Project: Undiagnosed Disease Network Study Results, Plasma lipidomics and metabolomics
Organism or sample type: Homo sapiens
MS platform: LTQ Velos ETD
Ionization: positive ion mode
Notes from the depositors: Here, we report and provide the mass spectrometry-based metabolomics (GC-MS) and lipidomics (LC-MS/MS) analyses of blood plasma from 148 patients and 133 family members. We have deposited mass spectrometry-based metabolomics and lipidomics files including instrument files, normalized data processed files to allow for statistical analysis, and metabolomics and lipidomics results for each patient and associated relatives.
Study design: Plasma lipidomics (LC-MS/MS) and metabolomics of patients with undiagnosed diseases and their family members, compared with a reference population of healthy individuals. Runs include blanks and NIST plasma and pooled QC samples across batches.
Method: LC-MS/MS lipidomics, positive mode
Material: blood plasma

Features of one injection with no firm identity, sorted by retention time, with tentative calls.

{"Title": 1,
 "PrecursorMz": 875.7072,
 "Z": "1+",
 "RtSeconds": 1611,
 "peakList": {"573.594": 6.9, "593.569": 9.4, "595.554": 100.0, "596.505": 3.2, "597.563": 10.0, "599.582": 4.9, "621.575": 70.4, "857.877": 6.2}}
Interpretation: Ion formula C55H96NaO6+; adduct and structure open. This scan alone may not settle the call.

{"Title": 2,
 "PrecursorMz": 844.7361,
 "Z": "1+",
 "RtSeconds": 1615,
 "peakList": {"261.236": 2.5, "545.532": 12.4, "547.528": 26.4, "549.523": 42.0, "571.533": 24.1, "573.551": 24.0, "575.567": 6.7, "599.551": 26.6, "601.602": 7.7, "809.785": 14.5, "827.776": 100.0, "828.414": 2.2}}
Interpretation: Ion formula C53H98NO6+; adduct and structure open. This scan alone may not settle the call.

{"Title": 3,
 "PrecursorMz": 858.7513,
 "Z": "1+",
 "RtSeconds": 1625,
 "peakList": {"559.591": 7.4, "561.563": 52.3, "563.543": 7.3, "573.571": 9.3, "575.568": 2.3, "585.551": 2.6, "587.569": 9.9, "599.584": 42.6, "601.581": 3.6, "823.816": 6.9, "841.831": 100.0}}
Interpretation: Ion formula C54H100NO6+; adduct and structure open. This scan alone may not settle the call. Some main peaks are unassigned, so the spectrum may be mixed.

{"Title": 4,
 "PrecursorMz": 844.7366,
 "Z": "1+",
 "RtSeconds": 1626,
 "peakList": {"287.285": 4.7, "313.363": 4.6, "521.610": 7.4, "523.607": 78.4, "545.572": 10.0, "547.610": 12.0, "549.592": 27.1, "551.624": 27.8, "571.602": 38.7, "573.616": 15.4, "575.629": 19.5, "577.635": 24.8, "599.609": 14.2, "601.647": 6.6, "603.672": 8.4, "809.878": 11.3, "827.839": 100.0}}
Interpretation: Tentative composition C53H98NO6+.

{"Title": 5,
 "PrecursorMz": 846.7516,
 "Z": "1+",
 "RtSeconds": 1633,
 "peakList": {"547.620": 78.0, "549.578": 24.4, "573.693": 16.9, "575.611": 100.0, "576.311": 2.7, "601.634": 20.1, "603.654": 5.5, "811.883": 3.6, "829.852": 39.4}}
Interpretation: Ion formula C53H100NO6+; adduct and structure open. This scan alone may not settle the call.

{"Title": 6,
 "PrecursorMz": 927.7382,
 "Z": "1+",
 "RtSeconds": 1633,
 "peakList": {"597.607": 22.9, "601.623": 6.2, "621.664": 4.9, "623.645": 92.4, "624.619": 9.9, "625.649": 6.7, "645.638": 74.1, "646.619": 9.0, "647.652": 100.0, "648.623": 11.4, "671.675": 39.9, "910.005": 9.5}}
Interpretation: Ion formula C59H100NaO6+; adduct and structure open. This scan alone may not settle the call.

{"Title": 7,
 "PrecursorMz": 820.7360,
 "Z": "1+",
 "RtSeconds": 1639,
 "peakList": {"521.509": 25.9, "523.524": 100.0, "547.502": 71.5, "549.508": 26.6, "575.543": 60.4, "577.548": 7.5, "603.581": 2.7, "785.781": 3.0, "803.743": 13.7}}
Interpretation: Tentative composition C51H98NO6+. This scan alone may not settle the call. Some main peaks are unassigned, so the spectrum may be mixed.

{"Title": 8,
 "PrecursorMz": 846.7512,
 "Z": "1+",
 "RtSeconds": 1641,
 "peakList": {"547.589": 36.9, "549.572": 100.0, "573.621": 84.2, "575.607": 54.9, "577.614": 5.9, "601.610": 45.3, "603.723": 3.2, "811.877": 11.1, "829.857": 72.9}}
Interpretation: Ion formula C53H100NO6+; adduct and structure open. This scan alone may not settle the call.

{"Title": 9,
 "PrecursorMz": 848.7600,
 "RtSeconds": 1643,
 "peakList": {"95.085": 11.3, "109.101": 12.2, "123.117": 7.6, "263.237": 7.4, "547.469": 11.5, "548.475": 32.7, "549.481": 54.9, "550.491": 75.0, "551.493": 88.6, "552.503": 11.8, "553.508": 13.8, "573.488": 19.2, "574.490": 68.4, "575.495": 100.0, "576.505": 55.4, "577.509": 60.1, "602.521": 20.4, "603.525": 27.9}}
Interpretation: Ion formula C53H100NO6+; adduct and structure open. The selected precursor is its M+2 isotope peak.

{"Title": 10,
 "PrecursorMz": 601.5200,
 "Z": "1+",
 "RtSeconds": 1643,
 "peakList": {"93.070": [18.9, "C7H9+"], "95.085": [65.2, "C7H11+"], "97.101": [18.7, "C7H13+"], "107.085": [17.4, "C8H11+"], "109.101": [43.7, "C8H13+"], "111.117": [9.9, "C8H15+"], "121.101": [33.7, "C9H13+"], "123.117": [26.7, "C9H15+"], "133.101": [10.5, "C10H13+"], "135.117": [31.1, "C10H15+"], "137.132": [13.1, "C10H17+"], "149.132": [17.4, "C11H17+"], "161.132": [9.5, "C12H17+"], "163.148": [11.8, "C12H19+"], "175.148": [9.3, "C13H19+"], "263.237": [22.3, "C18H31O+"], "265.252": [16.1, "C18H33O+"], "601.517": [100.0, "C39H69O4+ precursor"]}}
Interpretation: Likely formula C39H70O5 ([M+H-H2O]+, ion C39H69O4+). Estimated probability 0.84.

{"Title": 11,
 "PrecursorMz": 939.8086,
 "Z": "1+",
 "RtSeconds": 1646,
 "peakList": {"93.070": [8.6, "C7H9+"], "127.139": 7.4, "130.086": [8.5, "C6H12NO2+"], "139.029": 9.0, "157.891": 8.9, "222.213": 9.6, "227.186": 8.2, "272.907": 8.0, "291.231": [100.0, "C19H31O2+"], "347.255": 11.8, "349.011": 9.3, "514.713": 8.7, "765.467": 9.5, "801.673": [9.6, "C49H89N2O6+"], "879.721": 9.0}}
Interpretation: Tentative composition C59H107N2O6+. This ion alone may not settle the call. Estimated probability 0.80.

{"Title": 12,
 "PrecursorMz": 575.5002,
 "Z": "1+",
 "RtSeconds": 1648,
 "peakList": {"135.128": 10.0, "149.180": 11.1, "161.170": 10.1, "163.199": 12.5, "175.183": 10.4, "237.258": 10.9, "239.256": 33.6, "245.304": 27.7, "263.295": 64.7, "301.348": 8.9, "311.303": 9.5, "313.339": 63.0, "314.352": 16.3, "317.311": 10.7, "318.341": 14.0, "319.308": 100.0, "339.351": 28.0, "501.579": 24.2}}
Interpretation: Ion formula C37H67O4+; adduct and structure open. This scan alone may not settle the call.

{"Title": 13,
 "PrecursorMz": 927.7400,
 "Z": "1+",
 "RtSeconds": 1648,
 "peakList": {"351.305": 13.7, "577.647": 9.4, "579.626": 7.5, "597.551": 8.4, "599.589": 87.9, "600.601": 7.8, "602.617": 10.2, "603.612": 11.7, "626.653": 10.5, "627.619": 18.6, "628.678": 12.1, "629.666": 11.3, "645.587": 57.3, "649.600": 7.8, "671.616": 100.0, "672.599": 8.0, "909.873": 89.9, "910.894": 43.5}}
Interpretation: Ion formula C59H100NaO6+; adduct and structure open. This scan alone may not settle the call.

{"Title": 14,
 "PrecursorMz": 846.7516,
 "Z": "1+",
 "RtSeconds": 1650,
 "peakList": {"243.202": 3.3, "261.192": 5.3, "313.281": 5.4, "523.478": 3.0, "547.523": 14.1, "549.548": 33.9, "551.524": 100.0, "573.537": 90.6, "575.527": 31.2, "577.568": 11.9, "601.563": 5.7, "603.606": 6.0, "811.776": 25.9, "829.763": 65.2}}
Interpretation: Ion formula C53H100NO6+; adduct and structure open. This scan alone may not settle the call.

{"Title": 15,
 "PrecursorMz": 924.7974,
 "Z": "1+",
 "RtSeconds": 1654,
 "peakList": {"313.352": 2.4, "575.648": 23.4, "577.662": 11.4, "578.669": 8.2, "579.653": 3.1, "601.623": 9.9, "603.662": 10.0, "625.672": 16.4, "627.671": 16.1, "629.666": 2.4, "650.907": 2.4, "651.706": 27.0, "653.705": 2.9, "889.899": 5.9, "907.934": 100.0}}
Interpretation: Tentative composition C59H106NO6+. Some main peaks are unassigned, so the spectrum may be mixed.

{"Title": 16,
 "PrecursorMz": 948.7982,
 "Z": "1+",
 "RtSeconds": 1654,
 "peakList": {"269.233": 2.3, "287.262": 2.2, "293.238": 2.1, "311.281": 4.3, "339.351": 3.1, "341.319": [7.7, "C25H41+"], "601.606": 7.5, "603.594": 100.0, "625.598": 9.6, "627.595": [55.0, "C42H77NO2+•"], "629.612": 3.5, "647.561": [14.9, "C41H75O5+"], "649.607": 11.2, "651.590": [8.1, "C41H79O5+"], "913.880": 4.8, "931.882": 56.8}}
Interpretation: Tentative composition C61H106NO6+. Class: Glycerolipids. Estimated probability 0.80.

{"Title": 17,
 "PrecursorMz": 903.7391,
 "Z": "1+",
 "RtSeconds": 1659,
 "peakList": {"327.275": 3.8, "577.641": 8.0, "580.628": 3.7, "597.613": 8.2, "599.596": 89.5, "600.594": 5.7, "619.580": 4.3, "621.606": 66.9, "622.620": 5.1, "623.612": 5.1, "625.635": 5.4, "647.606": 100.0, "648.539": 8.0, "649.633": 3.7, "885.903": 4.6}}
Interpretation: Ion formula C57H100NaO6+; adduct and structure open. This scan alone may not settle the call.

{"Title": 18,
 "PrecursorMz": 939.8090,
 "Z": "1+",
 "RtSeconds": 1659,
 "peakList": {"95.085": [42.0, "C7H11+"], "97.101": [19.9, "C7H13+"], "103.947": 19.5, "109.101": [23.2, "C8H13+"], "112.897": 19.7, "114.999": 17.8, "121.101": [38.2, "C9H13+"], "163.153": 20.6, "201.180": 21.9, "291.232": [100.0, "C19H31O2+"], "520.497": 20.9, "590.512": [33.9, "C37H68NO4+"], "613.186": 23.3, "642.563": [20.2, "C38H76NO6+"], "676.605": 18.3, "818.037": 18.1, "865.984": 21.6, "931.699": 23.0}}
Interpretation: Tentative composition C59H107N2O6+. This ion alone may not settle the call. Estimated probability 0.72.

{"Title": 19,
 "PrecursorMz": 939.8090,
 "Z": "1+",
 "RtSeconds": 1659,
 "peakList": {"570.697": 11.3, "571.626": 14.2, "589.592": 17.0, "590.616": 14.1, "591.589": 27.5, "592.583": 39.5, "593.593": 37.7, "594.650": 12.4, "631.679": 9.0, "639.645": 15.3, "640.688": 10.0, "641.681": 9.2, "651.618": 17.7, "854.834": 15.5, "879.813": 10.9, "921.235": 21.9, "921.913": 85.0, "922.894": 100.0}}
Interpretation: Tentative composition C59H107N2O6+. This ion alone may not settle the call.

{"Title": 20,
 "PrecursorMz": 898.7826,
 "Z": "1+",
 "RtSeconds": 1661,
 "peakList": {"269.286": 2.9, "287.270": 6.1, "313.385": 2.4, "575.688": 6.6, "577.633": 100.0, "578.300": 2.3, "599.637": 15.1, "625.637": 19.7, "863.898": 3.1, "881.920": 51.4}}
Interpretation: Tentative composition C57H104NO6+. This scan alone may not settle the call.

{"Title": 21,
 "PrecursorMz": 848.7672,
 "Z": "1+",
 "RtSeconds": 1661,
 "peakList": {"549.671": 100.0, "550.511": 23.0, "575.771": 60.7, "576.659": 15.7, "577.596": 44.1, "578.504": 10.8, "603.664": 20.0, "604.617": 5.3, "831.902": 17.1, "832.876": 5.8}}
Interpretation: Tentative composition C53H102NO6+.

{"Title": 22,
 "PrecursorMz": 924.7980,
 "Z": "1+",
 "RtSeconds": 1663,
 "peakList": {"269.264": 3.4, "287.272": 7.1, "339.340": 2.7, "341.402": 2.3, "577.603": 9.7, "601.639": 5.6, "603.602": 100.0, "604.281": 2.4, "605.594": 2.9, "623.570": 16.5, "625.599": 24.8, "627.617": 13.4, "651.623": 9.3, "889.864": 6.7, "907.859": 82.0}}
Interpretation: Ion formula C59H106NO6+; adduct and structure open. This scan alone may not settle the call.

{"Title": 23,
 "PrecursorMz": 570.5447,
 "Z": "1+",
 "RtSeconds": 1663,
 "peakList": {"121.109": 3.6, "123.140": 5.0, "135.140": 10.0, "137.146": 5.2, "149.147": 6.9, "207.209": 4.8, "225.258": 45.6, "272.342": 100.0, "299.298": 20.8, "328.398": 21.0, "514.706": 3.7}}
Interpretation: Tentative composition C35H72NO4+. This scan alone may not settle the call.

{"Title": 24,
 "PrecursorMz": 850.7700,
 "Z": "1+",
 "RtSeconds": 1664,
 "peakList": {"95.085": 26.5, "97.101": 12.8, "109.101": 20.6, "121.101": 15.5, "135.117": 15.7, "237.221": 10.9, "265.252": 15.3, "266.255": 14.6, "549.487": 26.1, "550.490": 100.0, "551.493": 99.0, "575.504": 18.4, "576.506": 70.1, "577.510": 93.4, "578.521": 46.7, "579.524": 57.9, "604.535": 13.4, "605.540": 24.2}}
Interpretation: Ion formula C53H102NO6+; adduct and structure open. The selected precursor is its M+2 isotope peak.

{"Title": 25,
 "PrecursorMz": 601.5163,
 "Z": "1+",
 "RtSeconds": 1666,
 "peakList": {"93.069": [9.0, "C7H9+"], "95.085": [40.2, "C7H11+"], "97.101": [12.8, "C7H13+"], "107.085": [9.7, "C8H11+"], "109.101": [27.4, "C8H13+"], "121.101": [21.1, "C9H13+"], "123.117": [17.0, "C9H15+"], "133.101": [6.4, "C10H13+"], "135.117": [20.1, "C10H15+"], "137.132": [8.8, "C10H17+"], "149.132": [12.7, "C11H17+"], "161.132": [6.8, "C12H17+"], "163.148": [7.8, "C12H19+"], "245.226": [6.4, "C18H29+"], "247.242": [7.5, "C18H31+"], "263.236": [19.5, "C18H31O+"], "265.252": [15.8, "C18H33O+"], "601.518": [100.0, "C39H69O4+ precursor"]}}
Interpretation: Likely formula C39H70O5 ([M+H-H2O]+, ion C39H69O4+). Estimated probability 0.85.
